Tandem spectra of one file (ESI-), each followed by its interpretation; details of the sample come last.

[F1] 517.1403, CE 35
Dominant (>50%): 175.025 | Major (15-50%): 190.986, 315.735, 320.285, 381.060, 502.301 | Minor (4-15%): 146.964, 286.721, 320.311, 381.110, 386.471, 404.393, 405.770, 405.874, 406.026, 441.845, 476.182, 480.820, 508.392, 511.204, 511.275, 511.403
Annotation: Ion formula probably C18H29O17-. Some main peaks are unassigned, so the spectrum may be mixed. Observed at 18.5 min.

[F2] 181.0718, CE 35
Dominant (>50%): 163.061 [C6H11O5- (loss of H2O)], 181.072 [C6H13O6- precursor] | Major (15-50%): 149.046 [C5H9O5- (loss of CH4O)] | Minor (4-15%): 131.035 [C5H7O4- (loss of CH6O2)], 143.035, 161.046 | Trace (<4%): 89.024 [C3H5O3- (loss of C3H8O3)], 119.035 [C4H7O4- (loss of C2H6O2)]
Annotation: [M-H]- of C6H14O6; probably Mannitol, OCC(O)C(O)C(O)C(O)CO or a near isomer. Observed at 18.3 min.
Structure candidates for C6H14O6 [M-H]-, most likely first: 89% Mannitol, OCC(O)C(O)C(O)C(O)CO; 11% none of these

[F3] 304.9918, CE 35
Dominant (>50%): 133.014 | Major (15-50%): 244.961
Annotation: Likely inorganic or metal-containing ion. A better scan would help confirm this. Observed at 17.1 min.

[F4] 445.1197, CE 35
Dominant (>50%): 203.020 [C7H7O7-] | Minor (4-15%): 341.109 [C12H21O11-], 409.311, 442.041
Annotation: Ion formula probably C15H25O15-. Observed at 14.9 min.

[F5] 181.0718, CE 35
Dominant (>50%): 163.061 [C6H11O5- (loss of H2O)], 181.072 [C6H13O6- precursor] | Major (15-50%): 149.046 [C5H9O5- (loss of CH4O)] | Minor (4-15%): 131.035 [C5H7O4- (loss of CH6O2)], 143.035, 161.046 | Trace (<4%): 89.024 [C3H5O3- (loss of C3H8O3)]
Annotation: [M-H]- of C6H14O6; probably Mannitol, OCC(O)C(O)C(O)C(O)CO or a near isomer. Likely class: Organooxygen compounds. Observed at 19.2 min.
Structure candidates for C6H14O6 [M-H]-, most likely first: 89% Mannitol, OCC(O)C(O)C(O)C(O)CO; 11% none of these

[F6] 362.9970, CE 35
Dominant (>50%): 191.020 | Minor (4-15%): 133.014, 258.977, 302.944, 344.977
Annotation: Likely inorganic or metal-containing ion. A better scan would help confirm this. Observed at 16.5 min.

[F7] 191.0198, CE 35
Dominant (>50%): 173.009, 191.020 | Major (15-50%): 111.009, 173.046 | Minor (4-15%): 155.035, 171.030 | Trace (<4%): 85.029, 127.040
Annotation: Likely inorganic or metal-containing ion. A better scan would help confirm this. Observed at 17.2 min.

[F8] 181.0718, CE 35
Dominant (>50%): 163.061 [C6H11O5- (loss of H2O)], 181.072 [C6H13O6- precursor] | Major (15-50%): 149.046 [C5H9O5- (loss of CH4O)] | Minor (4-15%): 131.035 [C5H7O4- (loss of CH6O2)], 143.035, 161.046 | Trace (<4%): 89.024 [C3H5O3- (loss of C3H8O3)]
Annotation: [M-H]- of C6H14O6; probably Mannitol, OCC(O)C(O)C(O)C(O)CO or a near isomer. Observed at 16.8 min.
Structure candidates for C6H14O6 [M-H]-, most likely first: 89% Mannitol, OCC(O)C(O)C(O)C(O)CO; 11% none of these

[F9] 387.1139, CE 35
Dominant (>50%): 341.109 [C12H21O11- (loss of CH2O2)]
Annotation: Ion formula probably C13H23O13-. A better scan would help confirm this. Observed at 19.4 min.

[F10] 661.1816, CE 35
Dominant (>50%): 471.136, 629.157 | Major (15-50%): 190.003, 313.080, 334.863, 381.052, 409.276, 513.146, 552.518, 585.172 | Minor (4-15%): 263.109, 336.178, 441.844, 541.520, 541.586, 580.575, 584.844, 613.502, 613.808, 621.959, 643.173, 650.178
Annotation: Losses from the precursor: H2O to 643.173, CH4O to 629.157. Observed at 19.0 min.

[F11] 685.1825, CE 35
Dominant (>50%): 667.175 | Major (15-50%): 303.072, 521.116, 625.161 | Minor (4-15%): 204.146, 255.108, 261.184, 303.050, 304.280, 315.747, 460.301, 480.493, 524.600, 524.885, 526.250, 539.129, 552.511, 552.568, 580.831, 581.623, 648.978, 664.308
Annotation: Candidate ion formulas, none certain: C39H29N2O10-, score 0.71. Assuming C39H29N2O10-: fragments: 667.175 C39H27N2O9-, 625.161 C37H25N2O8-, 303.072 C12H15O9-, 303.050 C15H11O7-. Losses from the precursor: C2H4O2 to 625.161. Observed at 18.2 min.

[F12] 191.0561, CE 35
Dominant (>50%): 191.056 [C7H11O6- precursor] | Major (15-50%): 173.046 [C7H9O5- (loss of H2O)] | Minor (4-15%): 111.009 [C5H3O3- (loss of C2H8O3)], 171.030, 173.009 | Trace (<4%): 85.029 [C4H5O2-], 87.009 [C3H3O3-], 93.035 [C6H5O- (loss of CH6O5)], 127.040 [C6H7O3- (loss of CH2O2 + H2O)], 146.939, 153.019, 155.012, 155.035 [C7H7O4- (loss of 2 H2O)]
Annotation: [M-H]- of C7H12O6; a weak lead is Quinic acid, O=C(O)C1(O)CC(O)C(O)C(O)C1 or something close to it. Observed at 19.3 min.
Structure candidates for C7H12O6 [M-H]-, most likely first: 33% Quinic acid, O=C(O)C1(O)CC(O)C(O)C(O)C1; 5% bicyclo[3.1.1]heptane-1,2,3,4,5,6-hexol, OC1C(O)C2(O)CC(O)(C1O)C2O; 4% 1,2,3,4-tetrahydroxycyclohexane-1-carboxylic acid, O=C(O)C1(O)CCC(O)C(O)C1O; 3% 3,3,4,5-tetrahydroxycyclohexane-1-carboxylic acid, O=C(O)C1CC(O)C(O)C(O)(O)C1; 55% none of these

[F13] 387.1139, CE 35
Dominant (>50%): 341.109 [C12H21O11- (loss of CH2O2)]
Annotation: Ion formula probably C13H23O13-. A better scan would help confirm this. Observed at 18.5 min.

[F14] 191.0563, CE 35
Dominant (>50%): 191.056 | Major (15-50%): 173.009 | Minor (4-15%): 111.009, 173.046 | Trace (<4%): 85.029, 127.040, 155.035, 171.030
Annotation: Composition C7H11O6-; not identified further. The spectrum may be mixed. Observed at 17.4 min.

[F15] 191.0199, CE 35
Dominant (>50%): 173.009 [C6H5O6- (loss of H2O)], 191.020 [C6H7O7- precursor] | Major (15-50%): 111.009 [C5H3O3- (loss of CH4O4)] | Minor (4-15%): 173.045
Annotation: [M-H]- of C6H8O7; a weak lead is Citric acid, O=C(O)CC(O)(CC(=O)O)C(=O)O or something close to it. Observed at 15.3 min.
Structure candidates for C6H8O7 [M-H]-, most likely first: 30% Citric acid, O=C(O)CC(O)(CC(=O)O)C(=O)O; 7% 2-(dioxiran-3-ylmethyl)-2-hydroxybutanedioic acid, O=C(O)CC(O)(CC1OO1)C(=O)O; 4% 1-hydroxypropane-1,1,3-tricarboxylic acid, O=C(O)CCC(O)(C(=O)O)C(=O)O; 3% 2-[(3R)-3,5,5-trihydroxy-2-oxooxolan-3-yl]acetic acid, O=C(O)CC1(O)CC(O)(O)OC1=O; 56% none of these

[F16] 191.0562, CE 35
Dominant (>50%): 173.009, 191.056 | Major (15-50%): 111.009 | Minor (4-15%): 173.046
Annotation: Composition C7H11O6-; not identified further. The spectrum may be mixed. Observed at 15.4 min.

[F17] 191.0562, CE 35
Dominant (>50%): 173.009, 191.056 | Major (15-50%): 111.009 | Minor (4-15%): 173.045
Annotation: Composition C7H11O6-; not identified further. The spectrum may be mixed. Observed at 16.2 min.

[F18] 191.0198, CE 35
Dominant (>50%): 173.009 [C6H5O6- (loss of H2O)], 191.020 [C6H7O7- precursor] | Major (15-50%): 111.009 [C5H3O3- (loss of CH4O4)] | Minor (4-15%): 173.045
Annotation: [M-H]- of C6H8O7; a weak lead is Citric acid, O=C(O)CC(O)(CC(=O)O)C(=O)O or something close to it. Observed at 16.1 min.
Structure candidates for C6H8O7 [M-H]-, most likely first: 30% Citric acid, O=C(O)CC(O)(CC(=O)O)C(=O)O; 7% 2-(dioxiran-3-ylmethyl)-2-hydroxybutanedioic acid, O=C(O)CC(O)(CC1OO1)C(=O)O; 4% 1-hydroxypropane-1,1,3-tricarboxylic acid, O=C(O)CCC(O)(C(=O)O)C(=O)O; 3% 2-[(3R)-3,5,5-trihydroxy-2-oxooxolan-3-yl]acetic acid, O=C(O)CC1(O)CC(O)(O)OC1=O; 56% none of these

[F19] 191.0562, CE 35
Dominant (>50%): 191.056 [C7H11O6- precursor] | Major (15-50%): 173.009 | Minor (4-15%): 173.045 [C7H9O5- (loss of H2O)] | Trace (<4%): 85.029 [C4H5O2-], 93.035 [C6H5O- (loss of CH6O5)], 111.009 [C5H3O3- (loss of C2H8O3)], 127.040 [C6H7O3- (loss of CH2O2 + H2O)], 153.019, 155.035 [C7H7O4- (loss of 2 H2O)], 171.030
Annotation: Composition C7H11O6-; not identified further. Observed at 18.2 min.

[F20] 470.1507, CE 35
Dominant (>50%): 341.109 [C12H21O11-] | Minor (4-15%): 381.049
Annotation: Ion formula probably C17H28NO14-. Observed at 18.8 min.

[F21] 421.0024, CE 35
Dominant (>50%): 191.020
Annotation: Likely inorganic or metal-containing ion. A better scan would help confirm this. Observed at 15.4 min.

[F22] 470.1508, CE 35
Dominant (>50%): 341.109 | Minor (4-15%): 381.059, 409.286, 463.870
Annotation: Candidate ion formulas, none certain: C17H28NO14-, score 0.58. Losses from the precursor: C5H7NO3 to 341.109. Observed at 17.9 min.

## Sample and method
Listed for the study as a whole: Petroselinum crispum, blank sample
Instrument: LTQ-FT (Thermo Fisher Scientific)
Sample: tissue: shoot; cultivar: Paramount; organism: Petroselinum crispum
Project: LC-MS analysis of parsley
